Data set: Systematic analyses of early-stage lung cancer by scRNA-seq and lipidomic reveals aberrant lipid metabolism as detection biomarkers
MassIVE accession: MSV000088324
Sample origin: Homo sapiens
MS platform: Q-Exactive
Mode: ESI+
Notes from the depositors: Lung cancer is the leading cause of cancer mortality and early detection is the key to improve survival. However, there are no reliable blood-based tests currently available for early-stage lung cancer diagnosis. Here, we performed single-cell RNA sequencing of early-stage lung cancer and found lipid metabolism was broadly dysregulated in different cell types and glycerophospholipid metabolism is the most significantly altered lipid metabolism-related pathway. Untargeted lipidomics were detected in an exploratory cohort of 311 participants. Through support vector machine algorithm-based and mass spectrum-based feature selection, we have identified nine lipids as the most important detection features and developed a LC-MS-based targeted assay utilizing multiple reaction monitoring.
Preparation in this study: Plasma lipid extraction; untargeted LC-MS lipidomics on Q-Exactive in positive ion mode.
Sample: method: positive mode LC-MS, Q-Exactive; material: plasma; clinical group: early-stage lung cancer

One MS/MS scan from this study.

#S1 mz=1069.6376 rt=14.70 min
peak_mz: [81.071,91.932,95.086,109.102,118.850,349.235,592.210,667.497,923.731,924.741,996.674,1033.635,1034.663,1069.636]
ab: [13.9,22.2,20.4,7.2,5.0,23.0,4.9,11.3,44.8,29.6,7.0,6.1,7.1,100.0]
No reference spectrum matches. Formula: undetermined. Low-mass fragments fit 109.102 C8H13+, 95.086 C7H11+, 81.071 C6H9+.
